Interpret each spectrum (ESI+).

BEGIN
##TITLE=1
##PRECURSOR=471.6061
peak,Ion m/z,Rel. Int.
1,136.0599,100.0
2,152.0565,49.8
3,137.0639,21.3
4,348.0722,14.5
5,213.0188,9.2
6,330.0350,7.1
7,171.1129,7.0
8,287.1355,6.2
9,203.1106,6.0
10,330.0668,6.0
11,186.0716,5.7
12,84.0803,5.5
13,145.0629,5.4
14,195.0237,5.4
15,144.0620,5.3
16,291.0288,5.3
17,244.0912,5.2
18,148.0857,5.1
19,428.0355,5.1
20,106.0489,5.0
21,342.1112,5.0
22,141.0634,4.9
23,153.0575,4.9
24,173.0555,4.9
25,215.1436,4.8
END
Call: By mass alone: 148.0857 C8H10N3+, 106.0489 C3H8NO3+, 84.0803 C5H10N+. Formula: undetermined. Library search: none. Eluted at 147 s.

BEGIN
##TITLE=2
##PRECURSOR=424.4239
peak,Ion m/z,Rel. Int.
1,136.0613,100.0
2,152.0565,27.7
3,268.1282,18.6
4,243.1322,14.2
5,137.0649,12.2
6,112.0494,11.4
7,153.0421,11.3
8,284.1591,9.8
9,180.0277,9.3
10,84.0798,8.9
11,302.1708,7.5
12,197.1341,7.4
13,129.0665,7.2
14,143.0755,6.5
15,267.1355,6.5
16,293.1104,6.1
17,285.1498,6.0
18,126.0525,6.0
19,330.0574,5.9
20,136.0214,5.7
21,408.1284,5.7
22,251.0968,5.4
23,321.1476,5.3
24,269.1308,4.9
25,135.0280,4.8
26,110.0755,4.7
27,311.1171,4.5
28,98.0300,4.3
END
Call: By mass alone: 136.0613 C5H6N5+, 112.0494 C4H6N3O+, 84.0798 C5H10N+. Commonly read as 136.0613 (protonated adenine), though other structures fit. Formula: undetermined. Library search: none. Eluted at 148 s.

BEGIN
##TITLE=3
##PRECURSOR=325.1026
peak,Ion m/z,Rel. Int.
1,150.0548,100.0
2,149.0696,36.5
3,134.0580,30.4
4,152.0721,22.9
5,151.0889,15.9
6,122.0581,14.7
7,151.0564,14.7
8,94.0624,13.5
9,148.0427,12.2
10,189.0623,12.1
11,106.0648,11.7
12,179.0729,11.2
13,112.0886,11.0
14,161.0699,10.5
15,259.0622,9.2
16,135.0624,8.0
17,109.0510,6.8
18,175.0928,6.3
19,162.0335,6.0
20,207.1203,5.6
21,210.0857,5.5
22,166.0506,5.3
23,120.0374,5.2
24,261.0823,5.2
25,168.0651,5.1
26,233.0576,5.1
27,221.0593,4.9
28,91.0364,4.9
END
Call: Mass differences fit C6H8O6 to 149.0696. By mass alone: 168.0651 C8H10NO3+, 106.0648 C7H8N+. Formula: undetermined. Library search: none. Eluted at 157 s.

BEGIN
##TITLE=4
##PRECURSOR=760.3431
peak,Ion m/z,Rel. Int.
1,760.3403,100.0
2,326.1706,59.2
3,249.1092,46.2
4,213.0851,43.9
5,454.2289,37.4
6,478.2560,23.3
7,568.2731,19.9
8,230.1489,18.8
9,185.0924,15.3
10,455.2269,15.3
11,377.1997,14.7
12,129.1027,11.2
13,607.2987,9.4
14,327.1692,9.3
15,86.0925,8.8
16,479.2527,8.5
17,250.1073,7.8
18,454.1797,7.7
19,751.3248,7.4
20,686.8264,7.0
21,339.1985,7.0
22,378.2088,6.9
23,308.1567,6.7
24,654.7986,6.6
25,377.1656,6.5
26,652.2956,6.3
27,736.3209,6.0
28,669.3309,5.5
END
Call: By mass alone: 129.1027 C6H13N2O+. Formula: undetermined. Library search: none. Eluted at 169 s.

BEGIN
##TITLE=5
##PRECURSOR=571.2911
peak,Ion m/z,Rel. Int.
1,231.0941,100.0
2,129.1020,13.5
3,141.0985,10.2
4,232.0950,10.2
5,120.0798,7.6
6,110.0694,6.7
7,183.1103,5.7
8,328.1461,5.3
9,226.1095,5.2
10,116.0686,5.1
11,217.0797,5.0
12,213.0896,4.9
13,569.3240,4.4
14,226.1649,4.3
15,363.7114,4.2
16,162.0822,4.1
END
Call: By mass alone: 129.1020 C6H13N2O+, 120.0798 C8H10N+. Formula: undetermined. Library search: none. Eluted at 207 s.

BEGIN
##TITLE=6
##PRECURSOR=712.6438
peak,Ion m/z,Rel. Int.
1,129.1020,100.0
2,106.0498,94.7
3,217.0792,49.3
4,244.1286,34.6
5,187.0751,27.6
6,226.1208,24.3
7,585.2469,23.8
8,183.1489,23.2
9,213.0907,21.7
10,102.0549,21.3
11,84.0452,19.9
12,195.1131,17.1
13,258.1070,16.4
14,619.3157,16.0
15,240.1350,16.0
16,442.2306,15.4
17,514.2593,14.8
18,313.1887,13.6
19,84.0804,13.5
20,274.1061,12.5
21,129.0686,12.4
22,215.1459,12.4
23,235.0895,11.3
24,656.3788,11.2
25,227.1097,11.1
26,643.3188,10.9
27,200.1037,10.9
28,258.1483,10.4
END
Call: By mass alone: 129.1020 C6H13N2O+, 106.0498 C3H8NO3+, 102.0549 C4H8NO2+, 84.0804 C5H10N+. Formula: undetermined. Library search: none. Eluted at 219 s.

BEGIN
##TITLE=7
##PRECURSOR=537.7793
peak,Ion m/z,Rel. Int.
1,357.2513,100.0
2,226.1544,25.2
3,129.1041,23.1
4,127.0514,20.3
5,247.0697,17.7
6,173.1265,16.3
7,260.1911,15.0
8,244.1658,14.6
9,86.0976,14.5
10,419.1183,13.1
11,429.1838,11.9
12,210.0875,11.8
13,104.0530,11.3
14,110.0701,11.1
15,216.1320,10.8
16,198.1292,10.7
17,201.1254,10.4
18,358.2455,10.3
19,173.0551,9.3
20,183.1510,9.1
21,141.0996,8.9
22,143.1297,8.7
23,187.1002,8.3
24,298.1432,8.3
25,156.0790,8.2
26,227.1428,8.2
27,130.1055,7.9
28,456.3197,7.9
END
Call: By mass alone: 173.0551 C6H9N2O4+. Formula: undetermined. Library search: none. Eluted at 227 s.

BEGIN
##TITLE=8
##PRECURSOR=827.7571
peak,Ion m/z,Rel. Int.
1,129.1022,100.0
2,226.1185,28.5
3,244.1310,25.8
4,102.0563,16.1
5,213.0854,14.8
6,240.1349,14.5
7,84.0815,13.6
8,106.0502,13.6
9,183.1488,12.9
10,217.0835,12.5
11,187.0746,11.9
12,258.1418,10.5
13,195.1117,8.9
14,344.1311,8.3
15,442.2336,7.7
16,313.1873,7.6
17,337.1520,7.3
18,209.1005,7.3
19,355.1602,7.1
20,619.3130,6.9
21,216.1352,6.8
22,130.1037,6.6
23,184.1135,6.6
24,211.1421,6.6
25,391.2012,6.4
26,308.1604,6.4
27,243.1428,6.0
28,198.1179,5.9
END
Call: By mass alone: 129.1022 C6H13N2O+, 106.0502 C3H8NO3+. Formula: undetermined. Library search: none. Eluted at 228 s.

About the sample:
Sample origin: Mus musculus
Acquired on: maXis
Method: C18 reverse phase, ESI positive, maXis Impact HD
Treatment: gavage of Taurocholic acid
Health: healthy
Background: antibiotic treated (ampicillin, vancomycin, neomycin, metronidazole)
Extract: methanol-water (7:3)
Material: jejunum
Data set: Antibiotic Mice All Tissue
Accession: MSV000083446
